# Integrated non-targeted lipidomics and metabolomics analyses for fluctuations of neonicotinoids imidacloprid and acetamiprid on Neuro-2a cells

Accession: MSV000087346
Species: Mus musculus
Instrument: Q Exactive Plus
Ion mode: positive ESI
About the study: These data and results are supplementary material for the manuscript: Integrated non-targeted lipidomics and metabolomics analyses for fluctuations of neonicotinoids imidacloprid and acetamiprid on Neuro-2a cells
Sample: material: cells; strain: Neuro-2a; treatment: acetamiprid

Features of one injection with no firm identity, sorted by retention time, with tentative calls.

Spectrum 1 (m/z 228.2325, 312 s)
  57.071	3 C4H9+ loss of C10H21NO
  60.045	3 C2H6NO+ loss of C12H24
  67.055	2 C5H7+ loss of C9H23NO
  69.071	3 C5H9+ loss of C9H21NO
  71.086	2 C5H11+ loss of C9H19NO
  81.071	5 C6H9+ loss of C8H21NO
  83.086	6 C6H11+ loss of C8H19NO
  85.102	2 C6H13+ loss of C8H17NO
  88.076	2 C4H10NO+ loss of C10H20
  90.977	8
  93.071	2 C7H9+ loss of C7H21NO
  95.086	10 C7H11+ loss of C7H19NO
  97.065	3 C6H9O+ loss of C8H21N
  97.102	4 C7H13+ loss of C7H17NO
  100.113	15 C6H14N+ loss of C8H16O
  107.086	2 C8H11+ loss of C6H19NO
  109.102	8 C8H13+ loss of C6H17NO
  111.081	2 C7H11O+ loss of C7H19N
  121.102	2 C9H13+ loss of C5H17NO
  123.117	2 C9H15+ loss of C5H15NO
  125.096	2 C8H13O+ loss of C6H17N
  133.101	2
  135.117	3
  146.961	3
  163.941	3
  163.965	2
  175.149	5
  181.951	8
  184.100	3
  186.956	2
  187.098	2
  199.112	2
  204.967	2
  209.165	5
  212.066	3
  228.232	100 precursor
The ion is C14H30NO+. A better scan would help confirm this.
Candidates for C14H29NO [M+H]+, with the chance of each: Tetradecanamide, CCCCCCCCCCCCCC(N)=O (0.21); something else (0.79)

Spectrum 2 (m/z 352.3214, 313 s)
  57.071	13 C4H9+
  67.055	29 C5H7+
  69.071	13 C5H9+
  71.086	15 C5H11+
  81.071	83 C6H9+
  83.086	23 C6H11+
  93.070	7 C7H9+
  95.086	100 C7H11+
  96.090	6
  97.102	23 C7H13+
  107.086	11 C8H11+
  109.102	68 C8H13+
  111.081	5 C7H11O+
  111.117	9 C8H15+
  119.086	7 C9H11+
  121.102	17 C9H13+
  123.117	47 C9H15+
  133.101	9 C10H13+
  135.117	15 C10H15+
  137.133	24 C10H17+
  141.128	26 C9H17O+
  147.117	7 C11H15+
  149.133	10 C11H17+
  151.148	10 C11H19+
  153.128	6 C10H17O+ loss of C12H25NO
  161.133	16 C12H17+ loss of C10H25NO2
  163.149	6 C12H19+ loss of C10H23NO2
  165.164	6 C12H21+ loss of C10H21NO2
  173.133	7 C13H17+ loss of C9H25NO2
  179.144	7 C12H19O+ loss of C10H23NO
  184.073	11
  195.174	7 C13H23O+ loss of C9H19NO
  306.906	6
  317.284	15 C22H37O+ loss of H2O + NH3
  335.295	37 C22H39O2+ loss of NH3
  336.298	7
A weak lead: FA 22:3, C22H38O2, [M+NH4]+.

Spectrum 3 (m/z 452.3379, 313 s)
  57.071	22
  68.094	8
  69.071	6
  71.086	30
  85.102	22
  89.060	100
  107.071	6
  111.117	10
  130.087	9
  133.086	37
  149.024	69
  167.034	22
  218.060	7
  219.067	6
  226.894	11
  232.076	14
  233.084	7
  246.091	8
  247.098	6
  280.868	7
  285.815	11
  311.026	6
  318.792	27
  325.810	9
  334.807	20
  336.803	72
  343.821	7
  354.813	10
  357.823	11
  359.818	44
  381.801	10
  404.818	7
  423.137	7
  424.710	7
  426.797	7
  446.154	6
By mass alone: 111.117 C8H15+, 107.071 C4H11O3+, 89.060 C4H9O2+, 85.102 C6H13+, 71.086 C5H11+, 69.071 C5H9+, 57.071 C4H9+.

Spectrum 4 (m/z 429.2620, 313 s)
  57.071	20 C4H9+
  69.071	19 C5H9+
  71.086	13 C5H11+
  81.071	44 C6H9+
  83.086	41 C6H11+
  91.058	29
  95.086	51 C7H11+
  97.102	48 C7H13+
  109.102	43 C8H13+
  111.117	32 C8H15+
  114.074	13
  114.092	17
  121.102	28 C9H13+
  123.117	27 C9H15+
  125.097	13 C8H13O+
  125.133	14 C9H17+
  128.107	12
  133.101	12 C10H13+
  135.117	25 C10H15+
  137.132	18 C10H17+
  147.117	12 C11H15+
  149.132	14 C11H17+
  167.056	23
  169.120	45 C8H18NaO2+
  171.005	14
  177.127	39 C12H17O+
  189.016	85 C8H6NaO4+
  301.141	43 C16H22NaO4+ loss of C8H16O
  301.289	20
  303.306	19
  317.136	44 C16H22NaO5+ loss of C8H16
  319.299	45
  321.316	26
  338.342	58
  359.029	30
  429.261	100 precursor
Tentative composition C24H38NaO5+. A better scan would help confirm this.

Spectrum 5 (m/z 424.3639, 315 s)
  57.071	15 C4H9+
  68.035	4
  71.086	22 C5H11+
  73.066	4
  83.086	2
  85.102	21 C6H13+
  89.060	100
  90.064	3
  97.102	4 C7H13+
  99.117	6 C7H15+
  107.071	7 C4H11O3+
  111.117	3
  113.133	3
  117.091	3
  130.087	9
  133.086	53
  134.090	2
  149.024	4
  151.097	4
  169.196	2
  177.112	6
  195.123	3
  239.149	5 C10H23O6+ loss of C12H27N
  357.147	3
  365.194	3
[M+NH4]+ of C22H46O6; a weak lead is Laureth-5, CCCCCCCCCCCCOCCOCCOCCOCCOCCO or something close to it. Likely class: Organooxygen compounds.
Candidates for C22H46O6 [M+NH4]+, with the chance of each: Laureth-5, CCCCCCCCCCCCOCCOCCOCCOCCOCCO (0.53); CCCCCC(C)CCCCCOCCOCCOCCOCCOCCO (0.07); CCCCCCCCC(C)CCOCCOCCOCCOCCOCCO (0.06); CCCCCCC(C)CCCCOCCOCCOCCOCCOCCO (0.03); something else (0.31)

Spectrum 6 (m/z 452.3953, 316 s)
  57.071	18 C4H9+
  71.086	26 C5H11+
  73.065	5 C4H9O+
  80.949	4
  85.102	21 C6H13+
  89.060	100
  97.102	5 C7H13+
  107.071	7 C4H11O3+
  130.086	5
  133.086	47
  149.024	22
  167.034	7
  177.112	8
  205.052	4
  218.060	7
  219.067	5
  226.893	5
  232.075	7
  233.082	5
  239.148	4
  246.092	7
  247.098	6
  248.086	5
  260.107	5
  318.791	10
  334.807	9
  336.803	27
  354.813	4
  357.825	4
  359.819	11
  406.699	5
  423.135	5
  423.712	6
  424.709	12
  428.140	5
  446.151	7
Tentative composition C24H54NO6+.
Candidates for C24H50O6 [M+NH4]+, with the chance of each: CCCCCCCCCCCCCCOCCOCCOCCOCCOCCO (0.39); CCCCCCCCCCOCCOCCOCCOCCOCCOCCCC (0.06); CCCCCCCCOCCOCCOCCOCCOCCOCCCCCC (0.03); CCCCCCCOCCOCCOCCOCCOCCOCCCCCCC (0.03); something else (0.49)

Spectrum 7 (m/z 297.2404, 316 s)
  57.071	2 C4H9+
  67.055	1 C5H7+
  69.071	2 C5H9+
  71.086	2 C5H11+
  80.949	1
  81.071	3 C6H9+
  83.086	3 C6H11+
  85.065	1 C5H9O+
  85.102	1 C6H13+
  90.977	1
  95.086	5 C7H11+
  97.102	3 C7H13+
  98.105	1
  107.086	1 C8H11+ loss of C8H23NaO3
  109.101	2 C8H13+ loss of C8H21NaO3
  110.071	1
  111.117	1 C8H15+ loss of C8H19NaO3
  121.102	2 C9H13+ loss of C7H21NaO3
  123.117	2 C9H15+ loss of C7H19NaO3
  133.101	1
  135.117	2 C10H15+ loss of C6H19NaO3
  148.087	1
  149.133	1 C11H17+ loss of C5H17NaO3
  187.098	1
  214.110	1
  233.900	5
  239.238	2 C16H31O+ loss of H3NaO2
  251.911	1
  255.882	1
  256.264	2
  256.917	1
  279.233	1
  281.050	1
  283.031	4
  297.241	100 precursor
Ion C16H34NaO3+, likely [M+Na]+ of C16H34O3; structure open. This ion alone may not settle the call.

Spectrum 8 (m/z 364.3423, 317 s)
  57.071	21 C4H9+
  69.071	3
  71.086	25 C5H11+
  83.086	3
  85.102	18 C6H13+
  89.060	100
  90.064	5
  95.086	4 C7H11+
  97.102	5 C7H13+
  107.071	7 C4H11O3+
  109.102	3
  130.086	4
  133.086	32
  151.097	8 C6H15O4+
  177.112	3
  195.123	4
  336.804	4
[M+NH4]+ of C20H42O4; a weak lead is 2-[2-(2-tetradecoxyethoxy)ethoxy]ethanol, CCCCCCCCCCCCCCOCCOCCOCCO or something close to it.
Candidates for C20H42O4 [M+NH4]+, with the chance of each: 2-[2-(2-tetradecoxyethoxy)ethoxy]ethanol, CCCCCCCCCCCCCCOCCOCCOCCO (0.62); something else (0.38)

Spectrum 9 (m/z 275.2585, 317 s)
  57.071	45 C4H9+
  67.907	16
  71.086	46 C5H11+
  72.082	4
  85.102	34 C6H13+ loss of C10H22O3
  88.076	10
  89.060	100
  95.086	5 C7H11+ loss of C9H24O3
  98.107	6
  105.034	19
  106.087	12
  107.071	53 C4H11O3+ loss of C12H24
  109.077	6
  109.102	8 C8H13+ loss of C8H22O3
  110.072	6
  111.092	6
  121.102	5 C9H13+ loss of C7H22O3
  130.086	9
  149.132	5 C11H17+ loss of C5H18O3
  151.941	18
  153.937	4
  169.951	9
  174.957	7
  196.975	5
  197.060	8
  214.985	11
  215.129	6
  219.990	9
  226.894	10
  238.002	7
  251.866	15
  252.871	7
  253.862	4
  256.264	14
  257.227	5
  269.877	16
Ion C16H35O3+, likely [M+H]+ of C16H34O3; structure open.
Candidates for C16H34O3 [M+H]+, with the chance of each: 2-(2-dodecoxyethoxy)ethanol, CCCCCCCCCCCCOCCOCCO (0.43); 2-[2-(9-methylundecoxy)ethoxy]ethanol, CCC(C)CCCCCCCCOCCOCCO (0.03); something else (0.54)

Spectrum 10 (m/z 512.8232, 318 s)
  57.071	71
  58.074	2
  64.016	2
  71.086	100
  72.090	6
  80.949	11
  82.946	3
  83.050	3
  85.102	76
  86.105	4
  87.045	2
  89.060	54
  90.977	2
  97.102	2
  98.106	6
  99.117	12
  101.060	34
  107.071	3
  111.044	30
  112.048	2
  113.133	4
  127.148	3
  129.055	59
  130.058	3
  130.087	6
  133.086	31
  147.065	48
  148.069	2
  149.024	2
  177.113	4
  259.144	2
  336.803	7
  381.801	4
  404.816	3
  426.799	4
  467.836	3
By mass alone: 111.044 C6H7O2+, 101.060 C5H9O2+, 99.117 C7H15+, 89.060 C4H9O2+, 85.102 C6H13+, 71.086 C5H11+, 57.071 C4H9+.

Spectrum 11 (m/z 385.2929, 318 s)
  57.071	5 C4H9+
  69.071	5 C5H9+
  71.086	6 C5H11+
  81.071	6 C6H9+
  83.086	10 C6H11+
  85.102	4 C6H13+
  95.086	9 C7H11+
  97.065	3 C6H9O+
  97.102	11 C7H13+
  100.076	4
  107.086	3 C8H11+
  109.102	9 C8H13+
  111.081	4 C7H11O+
  111.117	9 C8H15+
  114.092	5
  121.102	6 C9H13+
  122.097	3
  123.117	4 C9H15+
  125.096	4 C8H13O+
  128.107	3
  133.975	3
  135.117	8 C10H15+
  139.113	3 C9H15O+
  149.133	6 C11H17+
  161.970	4
  163.148	3 C12H19+
  213.074	3
  233.900	3
  303.305	6
  321.315	6
  322.314	4
  324.326	16
  325.329	3
  338.342	8
  371.249	8
  385.293	100 precursor
The ion is C20H42NaO5+. Likely class: Organooxygen compounds. This ion alone may not settle the call.

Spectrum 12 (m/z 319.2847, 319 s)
  57.071	25 C4H9+
  67.055	6 C5H7+
  69.071	5 C5H9+
  71.086	25 C5H11+
  81.071	12 C6H9+
  83.086	7 C6H11+
  85.102	23 C6H13+
  89.060	100
  95.086	14 C7H11+
  97.102	5 C7H13+
  98.108	6
  107.071	6 C4H11O3+
  109.102	12 C8H13+
  123.117	7 C9H15+ loss of C9H24O4
  130.087	8
  133.086	14
  135.117	6 C10H15+ loss of C8H24O4
  137.133	5 C10H17+ loss of C8H22O4
  151.097	15 C6H15O4+ loss of C12H24
  153.937	5
  216.980	8
  221.986	16
  239.996	13
  253.862	9
  255.859	5
  257.268	6
  263.013	6
  271.873	11
  273.043	5
  273.868	5
  276.877	9
  278.048	8
  278.874	4
  282.316	78
  283.319	14
  296.059	6
Likely Triethylene Glycol Monododecyl Ether, CCCCCCCCCCCCOCCOCCOCCO or a close isomer (C18H38O4, [M+H]+). Likely class: Organooxygen compounds.
Candidates for C18H38O4 [M+H]+, with the chance of each: Triethylene Glycol Monododecyl Ether, CCCCCCCCCCCCOCCOCCOCCO (0.72); something else (0.28)

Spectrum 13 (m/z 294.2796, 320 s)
  55.055	18 C4H7+
  57.071	23 C4H9+
  58.030	17 C2H4NO+
  67.055	17 C5H7+
  69.071	58 C5H9+
  71.086	20 C5H11+
  81.071	53 C6H9+
  83.086	67 C6H11+
  85.102	15 C6H13+
  95.086	74 C7H11+ loss of C12H25NO
  97.102	60 C7H13+ loss of C12H23NO
  100.076	36 C5H10NO+ loss of C14H26
  107.086	20 C8H11+ loss of C11H25NO
  109.102	61 C8H13+ loss of C11H23NO
  111.117	20 C8H15+ loss of C11H21NO
  114.092	59 C6H12NO+ loss of C13H24
  119.086	18 C9H11+ loss of C10H25NO
  121.102	25 C9H13+ loss of C10H23NO
  123.024	64
  123.117	40 C9H15+ loss of C10H21NO
  128.107	72 C7H14NO+ loss of C12H22
  133.101	27 C10H13+ loss of C9H23NO
  135.117	21 C10H15+ loss of C9H21NO
  137.133	18 C10H17+ loss of C9H19NO
  142.123	43 C8H16NO+ loss of C11H20
  147.117	19 C11H15+ loss of C8H21NO
  149.133	19 C11H17+ loss of C8H19NO
  154.123	15 C9H16NO+ loss of C10H20
  156.139	33 C9H18NO+ loss of C10H18
  161.133	16 C12H17+ loss of C7H19NO
  170.154	22 C10H20NO+ loss of C9H16
  175.148	14
  184.170	16 C11H22NO+ loss of C8H14
  245.227	30 C18H29+ loss of CH7NO
  263.238	19 C18H31O+ loss of CH5N
  294.279	100 precursor
A weak lead: FA 18:2 amide of methylamine, C19H35NO, [M+H]+.

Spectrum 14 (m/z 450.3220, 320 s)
  57.071	5 C4H9+
  69.034	5 C4H5O+
  71.086	12 C5H11+
  83.086	5 C6H11+
  109.102	35 C8H13+
  127.112	100 C8H15O+
  128.115	6
  149.024	53 C8H5O3+
  167.034	8 C8H7O4+
  205.052	8
  218.060	6
  232.076	8
  246.092	9
  247.099	12
  260.108	8
  308.808	6
  326.818	5
  334.808	5
  336.804	10
  348.183	9
  349.835	5
  358.308	16
  359.818	5
  360.324	7
  367.089	6
  403.122	5
  404.314	10
  404.703	9
  421.135	6
  422.713	17
  423.135	8
  426.141	7
  427.718	5
  428.141	12
  446.152	12
  450.322	10 precursor
Tentative composition C26H44NO5+.

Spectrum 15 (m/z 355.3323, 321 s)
  72.082	3
  86.061	3
  91.058	9
  95.086	2
  99.092	100 C5H11N2+
  100.076	59 C5H10NO+
  101.079	2
  109.102	2
  114.074	4
  115.087	5 C5H11N2O+
  115.965	5
  117.103	33 C5H13N2O+
  133.975	6
  156.991	3
  276.874	4
  285.010	4
  296.295	48 C19H38NO+ loss of C2H5NO
  297.298	8
  308.900	17
  309.901	4
  310.311	8 C20H40NO+ loss of CH3NO
  326.911	4
  327.337	9 C20H43N2O+ loss of CO
[M+H]+ of C21H42N2O2; a weak lead is N-[5-(ethylamino)-5-oxopentyl]tetradecanamide, CCCCCCCCCCCCCC(=O)NCCCCC(=O)NCC or something close to it.
